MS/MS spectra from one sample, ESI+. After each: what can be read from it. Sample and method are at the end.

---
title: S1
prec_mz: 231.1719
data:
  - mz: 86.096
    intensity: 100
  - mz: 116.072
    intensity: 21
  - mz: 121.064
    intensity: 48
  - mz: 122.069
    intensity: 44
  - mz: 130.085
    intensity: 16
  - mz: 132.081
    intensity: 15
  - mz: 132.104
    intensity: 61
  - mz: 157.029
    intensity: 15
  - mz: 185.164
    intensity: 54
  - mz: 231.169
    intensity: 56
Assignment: By mass alone: 116.072 C5H10NO2+. Formula: undetermined. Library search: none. Retention 152 s.

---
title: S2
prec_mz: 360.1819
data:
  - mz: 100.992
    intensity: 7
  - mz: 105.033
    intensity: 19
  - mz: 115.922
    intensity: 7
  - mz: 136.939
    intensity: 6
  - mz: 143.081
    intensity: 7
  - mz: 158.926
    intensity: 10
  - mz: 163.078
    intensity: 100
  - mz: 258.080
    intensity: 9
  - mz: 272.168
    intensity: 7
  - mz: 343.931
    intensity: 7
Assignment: The ion is C20H26NO5+. Some main peaks are unassigned, so the spectrum may be mixed. Retention 139 s.

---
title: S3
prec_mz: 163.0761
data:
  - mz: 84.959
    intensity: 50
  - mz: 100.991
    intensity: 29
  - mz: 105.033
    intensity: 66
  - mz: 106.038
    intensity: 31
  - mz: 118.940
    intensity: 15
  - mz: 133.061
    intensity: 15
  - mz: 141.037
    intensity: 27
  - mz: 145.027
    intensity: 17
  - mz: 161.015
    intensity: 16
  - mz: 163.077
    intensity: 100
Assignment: Likely formula C10H10O2 ([M+H]+, ion C10H11O2+). Some main peaks are unassigned, so the spectrum may be mixed. Retention 147 s.

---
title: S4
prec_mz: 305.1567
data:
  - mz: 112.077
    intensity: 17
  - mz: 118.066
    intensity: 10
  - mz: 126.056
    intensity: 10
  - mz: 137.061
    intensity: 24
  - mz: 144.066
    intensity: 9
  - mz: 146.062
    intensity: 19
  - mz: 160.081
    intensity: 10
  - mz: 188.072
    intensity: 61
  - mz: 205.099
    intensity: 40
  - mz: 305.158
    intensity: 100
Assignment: By mass alone: 144.066 C6H10NO3+. Formula: undetermined. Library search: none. Retention 159 s.

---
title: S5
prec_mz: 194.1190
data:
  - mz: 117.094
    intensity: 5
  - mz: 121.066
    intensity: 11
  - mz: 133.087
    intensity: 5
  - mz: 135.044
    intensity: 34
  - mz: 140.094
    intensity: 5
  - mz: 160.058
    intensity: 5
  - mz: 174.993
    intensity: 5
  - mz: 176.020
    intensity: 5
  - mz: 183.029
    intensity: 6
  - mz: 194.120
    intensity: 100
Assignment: Tentative composition C11H16NO2+. Retention 147 s.

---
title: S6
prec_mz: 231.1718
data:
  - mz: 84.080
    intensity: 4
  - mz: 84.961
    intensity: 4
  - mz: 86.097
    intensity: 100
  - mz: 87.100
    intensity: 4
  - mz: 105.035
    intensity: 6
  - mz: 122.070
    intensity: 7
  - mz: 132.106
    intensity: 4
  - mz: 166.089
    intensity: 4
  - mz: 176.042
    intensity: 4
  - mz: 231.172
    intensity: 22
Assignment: Likely formula C11H22N2O3 ([M+H]+, ion C11H23N2O3+). Class: Carboxylic acids and derivatives. This scan alone may not settle the call. Retention 150 s.
Possible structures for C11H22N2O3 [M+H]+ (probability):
- CCCCNCC(=O)NC(C(=O)O)C(C)C (30%)
- Leucylvaline, CC(C)CC(N)C(=O)NC(C(=O)O)C(C)C (11%)
- H-Ile-Val-OH, CCC(C)C(N)C(=O)NC(C(=O)O)C(C)C (6%)
- Valylleucine, CC(C)CC(NC(=O)C(N)C(C)C)C(=O)O (4%)
- not listed (49%)
Annotated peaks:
- m/z 231.172 C11H23N2O3+ (precursor)
- m/z 86.097 C5H12N+

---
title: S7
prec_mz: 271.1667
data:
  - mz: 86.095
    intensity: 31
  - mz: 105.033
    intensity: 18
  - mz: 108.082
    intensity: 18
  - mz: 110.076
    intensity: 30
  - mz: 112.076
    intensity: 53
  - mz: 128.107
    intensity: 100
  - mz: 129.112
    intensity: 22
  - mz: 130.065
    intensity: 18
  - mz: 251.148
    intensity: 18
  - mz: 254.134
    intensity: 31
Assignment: Tentative composition C13H23N2O4+. Retention 155 s.

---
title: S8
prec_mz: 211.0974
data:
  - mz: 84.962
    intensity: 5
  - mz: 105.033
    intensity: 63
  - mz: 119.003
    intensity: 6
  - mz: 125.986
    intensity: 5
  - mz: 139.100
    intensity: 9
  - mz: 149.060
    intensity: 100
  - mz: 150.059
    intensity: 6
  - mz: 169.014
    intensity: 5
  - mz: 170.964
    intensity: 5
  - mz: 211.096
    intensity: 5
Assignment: [M+H]+ of C11H14O4, probably 2-(2-Hydroxyethoxy)ethyl benzoate, O=C(OCCOCCO)c1ccccc1. This scan alone may not settle the call. Retention 142 s.
Possible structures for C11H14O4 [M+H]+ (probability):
- 2-(2-Hydroxyethoxy)ethyl benzoate, O=C(OCCOCCO)c1ccccc1 (77%)
- not listed (23%)
Annotated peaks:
- m/z 211.096 C11H15O4+ (precursor)
- m/z 149.060 C9H9O2+ (*CCOC(=O)c1ccccc1)
- m/z 105.033 C7H5O+ benzoyl

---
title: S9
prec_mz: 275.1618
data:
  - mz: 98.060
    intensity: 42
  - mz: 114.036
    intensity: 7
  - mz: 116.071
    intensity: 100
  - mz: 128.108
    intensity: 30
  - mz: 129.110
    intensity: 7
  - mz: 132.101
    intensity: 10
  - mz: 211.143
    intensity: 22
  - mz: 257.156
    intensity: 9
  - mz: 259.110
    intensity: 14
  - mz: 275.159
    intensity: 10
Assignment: Likely formula C12H22N2O5 ([M+H]+, ion C12H23N2O5+). Retention 154 s.
Annotated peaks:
- m/z 275.159 C12H23N2O5+ (precursor)
- m/z 128.108 C7H14NO+
- m/z 116.071 C5H10NO2+
- m/z 98.060 C5H8NO+

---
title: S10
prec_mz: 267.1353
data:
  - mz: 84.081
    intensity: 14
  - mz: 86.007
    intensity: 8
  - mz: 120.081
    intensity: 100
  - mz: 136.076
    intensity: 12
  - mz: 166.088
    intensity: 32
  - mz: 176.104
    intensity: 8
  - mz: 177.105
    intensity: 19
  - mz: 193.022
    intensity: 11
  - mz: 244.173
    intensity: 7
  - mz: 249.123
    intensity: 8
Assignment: Likely formula C13H18N2O4 ([M+H]+, ion C13H19N2O4+). Retention 154 s.
Possible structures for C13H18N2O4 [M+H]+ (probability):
- H-Thr-Phe-OH, CC(O)C(N)C(=O)NC(Cc1ccccc1)C(=O)O (20%)
- 2-(2-hydroxypropylcarbamoylamino)-3-phenylpropanoic acid, CC(O)CNC(=O)NC(Cc1ccccc1)C(=O)O (3%)
- not listed (77%)
Annotated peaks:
- m/z 166.088 C9H12NO2+
- m/z 136.076 C8H10NO+
- m/z 120.081 C8H10N+
- m/z 84.081 C5H10N+

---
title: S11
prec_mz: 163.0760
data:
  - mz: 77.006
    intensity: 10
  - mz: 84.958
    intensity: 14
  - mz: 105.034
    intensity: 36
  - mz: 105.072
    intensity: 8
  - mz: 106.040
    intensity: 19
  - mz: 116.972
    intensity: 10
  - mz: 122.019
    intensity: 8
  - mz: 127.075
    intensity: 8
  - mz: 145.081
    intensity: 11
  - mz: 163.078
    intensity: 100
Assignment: Formula: undetermined. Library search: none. Retention 145 s.

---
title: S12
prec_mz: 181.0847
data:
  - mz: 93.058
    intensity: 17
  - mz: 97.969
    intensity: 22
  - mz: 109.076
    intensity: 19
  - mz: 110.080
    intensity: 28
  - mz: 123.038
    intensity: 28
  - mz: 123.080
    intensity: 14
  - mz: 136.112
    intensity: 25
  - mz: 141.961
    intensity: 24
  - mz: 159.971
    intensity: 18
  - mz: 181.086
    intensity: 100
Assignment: By mass alone: 109.076 C6H9N2+. Formula: undetermined. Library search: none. Retention 158 s.

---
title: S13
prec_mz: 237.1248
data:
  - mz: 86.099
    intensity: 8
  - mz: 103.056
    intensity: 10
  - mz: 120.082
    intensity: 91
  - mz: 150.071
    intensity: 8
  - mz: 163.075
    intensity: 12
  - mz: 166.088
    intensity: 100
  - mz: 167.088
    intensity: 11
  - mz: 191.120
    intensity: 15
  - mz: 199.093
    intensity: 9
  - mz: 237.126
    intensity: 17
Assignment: The ion is C12H17N2O3+. This scan alone may not settle the call. Retention 149 s.

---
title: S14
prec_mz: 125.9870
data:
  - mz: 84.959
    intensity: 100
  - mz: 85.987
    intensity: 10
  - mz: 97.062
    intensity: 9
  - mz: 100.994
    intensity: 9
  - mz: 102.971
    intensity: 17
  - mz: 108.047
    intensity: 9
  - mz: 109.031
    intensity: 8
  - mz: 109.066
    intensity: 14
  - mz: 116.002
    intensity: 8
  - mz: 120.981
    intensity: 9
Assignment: Reads as calcium adduct ion (CaC3H4NO2+). Retention 145 s.

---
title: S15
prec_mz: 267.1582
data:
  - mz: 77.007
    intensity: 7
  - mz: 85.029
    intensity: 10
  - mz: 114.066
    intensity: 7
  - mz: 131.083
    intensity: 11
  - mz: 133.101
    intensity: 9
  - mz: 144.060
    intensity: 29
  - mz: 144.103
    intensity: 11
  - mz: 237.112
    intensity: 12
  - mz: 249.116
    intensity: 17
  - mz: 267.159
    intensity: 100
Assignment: Tentative composition C15H23O4+. This scan alone may not settle the call. Retention 168 s.

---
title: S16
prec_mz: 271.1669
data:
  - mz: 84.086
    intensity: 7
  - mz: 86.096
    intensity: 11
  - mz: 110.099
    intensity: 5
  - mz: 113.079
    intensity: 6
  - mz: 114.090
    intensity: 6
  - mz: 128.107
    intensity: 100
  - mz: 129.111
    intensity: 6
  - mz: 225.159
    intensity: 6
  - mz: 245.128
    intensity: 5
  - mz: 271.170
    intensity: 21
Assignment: Tentative composition C13H23N2O4+. Retention 149 s.
Annotated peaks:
- m/z 128.107 C7H14NO+
- m/z 86.096 C5H12N+

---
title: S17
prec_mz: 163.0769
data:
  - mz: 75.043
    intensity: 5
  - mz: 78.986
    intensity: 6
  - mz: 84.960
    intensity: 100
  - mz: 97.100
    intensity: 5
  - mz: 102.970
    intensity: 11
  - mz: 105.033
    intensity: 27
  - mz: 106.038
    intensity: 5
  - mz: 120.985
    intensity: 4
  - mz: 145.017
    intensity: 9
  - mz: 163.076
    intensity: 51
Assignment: The ion is C10H11O2+. Some main peaks are unassigned, so the spectrum may be mixed. Retention 138 s.

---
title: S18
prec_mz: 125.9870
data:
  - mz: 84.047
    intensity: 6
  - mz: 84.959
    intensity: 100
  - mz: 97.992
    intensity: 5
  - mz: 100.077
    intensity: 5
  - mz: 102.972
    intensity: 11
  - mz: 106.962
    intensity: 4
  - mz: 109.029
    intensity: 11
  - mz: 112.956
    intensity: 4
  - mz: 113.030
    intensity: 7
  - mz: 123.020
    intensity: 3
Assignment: Reads as inorganic or metal-containing ion. Retention 140 s.

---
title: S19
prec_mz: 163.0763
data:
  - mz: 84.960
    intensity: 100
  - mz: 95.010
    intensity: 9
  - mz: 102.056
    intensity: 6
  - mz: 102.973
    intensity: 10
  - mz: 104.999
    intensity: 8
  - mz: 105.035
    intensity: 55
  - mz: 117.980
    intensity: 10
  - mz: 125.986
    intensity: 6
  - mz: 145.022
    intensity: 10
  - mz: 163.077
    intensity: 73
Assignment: The ion is C10H11O2+. Retention 138 s.

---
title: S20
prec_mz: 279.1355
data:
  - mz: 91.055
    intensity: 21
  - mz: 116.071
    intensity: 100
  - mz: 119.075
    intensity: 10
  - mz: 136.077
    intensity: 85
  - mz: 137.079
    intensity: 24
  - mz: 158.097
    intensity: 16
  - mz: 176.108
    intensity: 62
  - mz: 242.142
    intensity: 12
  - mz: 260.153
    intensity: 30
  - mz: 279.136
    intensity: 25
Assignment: [M+H]+ of C14H18N2O4; a weak lead is tyrosyl-proline, NC(Cc1ccc(O)cc1)C(=O)N1CCCC1C(=O)O or something close to it. Retention 153 s.
Possible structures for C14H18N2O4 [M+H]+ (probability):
- tyrosyl-proline, NC(Cc1ccc(O)cc1)C(=O)N1CCCC1C(=O)O (43%)
- not listed (57%)
Annotated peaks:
- m/z 279.136 C14H19N2O4+ (precursor)
- m/z 176.108 C11H14NO+
- m/z 158.097 C11H12N+
- m/z 136.077 C8H10NO+
- m/z 119.075 C8H9N+•
- m/z 116.071 C5H10NO2+
- m/z 91.055 C7H7+

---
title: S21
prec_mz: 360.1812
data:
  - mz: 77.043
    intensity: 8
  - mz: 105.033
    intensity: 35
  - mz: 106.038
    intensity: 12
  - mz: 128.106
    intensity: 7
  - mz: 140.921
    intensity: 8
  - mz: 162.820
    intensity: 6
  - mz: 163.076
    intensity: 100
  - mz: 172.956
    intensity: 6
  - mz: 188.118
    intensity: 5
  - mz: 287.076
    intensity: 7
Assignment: Tentative composition C20H26NO5+. Retention 141 s.
Annotated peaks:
- m/z 163.076 C10H11O2+
- m/z 128.106 C7H14NO+

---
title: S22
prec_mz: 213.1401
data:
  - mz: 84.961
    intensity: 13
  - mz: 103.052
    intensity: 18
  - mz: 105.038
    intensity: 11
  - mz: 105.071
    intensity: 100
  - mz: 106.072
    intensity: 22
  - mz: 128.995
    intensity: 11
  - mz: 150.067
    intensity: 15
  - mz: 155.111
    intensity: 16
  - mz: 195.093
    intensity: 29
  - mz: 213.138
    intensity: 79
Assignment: The ion is C14H17N2+. This scan alone may not settle the call. Retention 167 s.

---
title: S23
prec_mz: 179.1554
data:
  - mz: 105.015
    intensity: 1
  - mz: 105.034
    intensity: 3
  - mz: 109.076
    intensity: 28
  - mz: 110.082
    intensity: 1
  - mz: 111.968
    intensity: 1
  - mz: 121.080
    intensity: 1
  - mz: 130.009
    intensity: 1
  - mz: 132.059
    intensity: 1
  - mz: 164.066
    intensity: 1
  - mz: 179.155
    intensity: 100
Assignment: The ion is C11H19N2+. This scan alone may not settle the call. Retention 160 s.
Annotated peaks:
- m/z 179.155 C11H19N2+ (precursor)
- m/z 109.076 C6H9N2+ loss of C5H10

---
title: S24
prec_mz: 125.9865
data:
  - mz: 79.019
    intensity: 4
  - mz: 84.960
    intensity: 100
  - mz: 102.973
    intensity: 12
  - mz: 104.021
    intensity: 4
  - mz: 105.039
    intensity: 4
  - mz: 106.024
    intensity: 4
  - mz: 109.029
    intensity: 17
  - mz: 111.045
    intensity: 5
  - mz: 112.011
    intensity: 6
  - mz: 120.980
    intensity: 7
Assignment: Reads as calcium adduct ion (CaC3H4NO2+). Retention 142 s.

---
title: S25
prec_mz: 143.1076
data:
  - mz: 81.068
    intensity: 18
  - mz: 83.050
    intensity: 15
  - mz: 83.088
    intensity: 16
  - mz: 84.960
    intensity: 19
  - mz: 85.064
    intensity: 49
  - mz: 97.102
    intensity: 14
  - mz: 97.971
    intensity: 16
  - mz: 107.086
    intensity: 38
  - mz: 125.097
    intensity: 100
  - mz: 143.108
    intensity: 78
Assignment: The ion is C8H15O2+. This scan alone may not settle the call. Retention 156 s.
Annotated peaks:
- m/z 143.108 C8H15O2+ (precursor)
- m/z 125.097 C8H13O+ loss of H2O
- m/z 107.086 C8H11+ loss of 2 H2O
- m/z 97.102 C7H13+ loss of CH2O2
- m/z 85.064 C5H9O+ loss of C3H6O
- m/z 83.050 C5H7O+ loss of C3H8O

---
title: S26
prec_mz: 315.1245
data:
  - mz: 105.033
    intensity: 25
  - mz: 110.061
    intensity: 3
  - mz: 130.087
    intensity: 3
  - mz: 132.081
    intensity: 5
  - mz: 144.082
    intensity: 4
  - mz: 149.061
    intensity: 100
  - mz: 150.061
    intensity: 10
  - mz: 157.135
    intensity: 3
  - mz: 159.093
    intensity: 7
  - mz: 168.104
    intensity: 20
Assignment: Likely formula C18H18O5 ([M+H]+, ion C18H19O5+). This scan alone may not settle the call. Retention 169 s.
Possible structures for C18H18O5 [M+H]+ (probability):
- Diethylene glycol dibenzoate, O=C(OCCOCCOC(=O)c1ccccc1)c1ccccc1 (40%)
- not listed (60%)
Annotated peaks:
- m/z 149.061 C9H9O2+
- m/z 105.033 C7H5O+

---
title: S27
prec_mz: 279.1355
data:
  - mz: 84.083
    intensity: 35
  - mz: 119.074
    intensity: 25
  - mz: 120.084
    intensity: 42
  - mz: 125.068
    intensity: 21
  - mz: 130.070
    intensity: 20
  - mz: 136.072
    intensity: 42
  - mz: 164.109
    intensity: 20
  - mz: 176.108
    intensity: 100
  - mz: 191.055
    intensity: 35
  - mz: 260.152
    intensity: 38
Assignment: Tentative composition C14H19N2O4+. This scan alone may not settle the call. Some main peaks are unassigned, so the spectrum may be mixed. Retention 154 s.

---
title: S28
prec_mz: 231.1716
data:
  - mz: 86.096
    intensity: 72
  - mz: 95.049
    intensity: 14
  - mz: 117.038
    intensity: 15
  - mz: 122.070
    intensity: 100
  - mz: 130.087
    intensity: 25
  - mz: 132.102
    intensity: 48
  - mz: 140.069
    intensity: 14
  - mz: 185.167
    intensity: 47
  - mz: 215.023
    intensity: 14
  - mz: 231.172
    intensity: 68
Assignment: The ion is C11H23N2O3+. This scan alone may not settle the call. Retention 151 s.

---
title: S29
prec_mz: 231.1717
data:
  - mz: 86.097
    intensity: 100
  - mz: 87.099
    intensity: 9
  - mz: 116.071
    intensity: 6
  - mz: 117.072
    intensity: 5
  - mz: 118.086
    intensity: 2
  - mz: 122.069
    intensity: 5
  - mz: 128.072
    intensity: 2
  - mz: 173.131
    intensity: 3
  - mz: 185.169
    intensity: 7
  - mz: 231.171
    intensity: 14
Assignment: Likely formula C11H22N2O3 ([M+H]+, ion C11H23N2O3+). This scan alone may not settle the call. Retention 154 s.
Annotated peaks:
- m/z 231.171 C11H23N2O3+ (precursor)
- m/z 116.071 C5H10NO2+
- m/z 86.097 C5H12N+

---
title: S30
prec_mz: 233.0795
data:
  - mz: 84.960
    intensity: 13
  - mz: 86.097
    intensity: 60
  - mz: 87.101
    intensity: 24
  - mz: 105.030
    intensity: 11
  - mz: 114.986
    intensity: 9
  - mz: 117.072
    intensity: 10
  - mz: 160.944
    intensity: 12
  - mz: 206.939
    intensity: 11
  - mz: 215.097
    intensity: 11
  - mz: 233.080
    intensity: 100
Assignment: By mass alone: 86.097 C5H12N+. Possible markers: 86.097 (leucine or isoleucine immonium). Formula: undetermined. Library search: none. Retention 148 s.

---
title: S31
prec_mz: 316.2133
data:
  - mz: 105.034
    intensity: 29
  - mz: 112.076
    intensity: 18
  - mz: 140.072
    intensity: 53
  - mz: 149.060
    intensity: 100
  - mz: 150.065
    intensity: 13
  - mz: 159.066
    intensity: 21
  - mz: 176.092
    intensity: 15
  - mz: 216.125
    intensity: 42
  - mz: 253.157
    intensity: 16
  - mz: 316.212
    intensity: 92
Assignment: [M+H]+ of C16H29NO5; a weak lead is COC(=O)CCC(=O)OCCN1C(C)(C)CC(O)CC1(C)C or something close to it. Retention 159 s.
Possible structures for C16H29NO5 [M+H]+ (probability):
- COC(=O)CCC(=O)OCCN1C(C)(C)CC(O)CC1(C)C (41%)
- C=C(CC(=O)OC)OOCCN1C(C)(C)CC(O)CC1(C)C (7%)
- COC(=O)CCC(=O)OCCN1C(C)(C)CCC(O)C1(C)C (5%)
- not listed (47%)
Annotated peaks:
- m/z 316.212 C16H30NO5+ (precursor)
- m/z 216.125 C10H18NO4+
- m/z 176.092 C7H14NO4+
- m/z 159.066 C7H11O4+
- m/z 149.060 C9H9O2+
- m/z 140.072 C7H10NO2+
- m/z 112.076 C6H10NO+
- m/z 105.034 C7H5O+

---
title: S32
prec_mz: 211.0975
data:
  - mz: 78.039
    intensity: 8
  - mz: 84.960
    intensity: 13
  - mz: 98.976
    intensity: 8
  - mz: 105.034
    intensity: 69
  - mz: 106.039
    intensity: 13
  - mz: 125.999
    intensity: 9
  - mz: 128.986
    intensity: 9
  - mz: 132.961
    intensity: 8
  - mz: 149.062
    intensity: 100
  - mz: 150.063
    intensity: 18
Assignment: The ion is C11H15O4+. This scan alone may not settle the call. Some main peaks are unassigned, so the spectrum may be mixed. Retention 145 s.

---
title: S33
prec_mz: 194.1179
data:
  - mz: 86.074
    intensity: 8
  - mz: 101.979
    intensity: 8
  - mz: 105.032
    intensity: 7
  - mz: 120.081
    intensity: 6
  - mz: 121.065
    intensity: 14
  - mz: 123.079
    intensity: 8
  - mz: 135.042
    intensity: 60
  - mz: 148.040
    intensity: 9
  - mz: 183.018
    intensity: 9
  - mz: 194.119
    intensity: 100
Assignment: Likely formula C11H15NO2 ([M+H]+, ion C11H16NO2+). Retention 147 s.

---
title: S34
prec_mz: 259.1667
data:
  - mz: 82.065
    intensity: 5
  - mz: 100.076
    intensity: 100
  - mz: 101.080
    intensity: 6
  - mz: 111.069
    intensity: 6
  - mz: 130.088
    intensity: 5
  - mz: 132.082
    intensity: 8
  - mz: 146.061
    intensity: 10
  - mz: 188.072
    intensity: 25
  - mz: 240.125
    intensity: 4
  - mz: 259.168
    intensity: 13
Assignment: Likely formula C12H22N2O4 ([M+H]+, ion C12H23N2O4+). This scan alone may not settle the call. Retention 157 s.
Annotated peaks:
- m/z 259.168 C12H23N2O4+ (precursor)
- m/z 146.061 C9H8NO+
- m/z 132.082 C9H10N+
- m/z 130.088 C6H12NO2+
- m/z 100.076 C5H10NO+
- m/z 82.065 C5H8N+

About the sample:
Organism or sample type: Homo sapiens
Instrument: maXis
Extract: ethanol extraction
Recent antibiotic use: <1 month
Material: stool
Clinical group: rotavirus vaccine non-responder
Dataset: CMI - UVA Fecal Metabolomics 10.11.2018
Tags: CMI, GNPS, Fecal, Metabolomics
Accession: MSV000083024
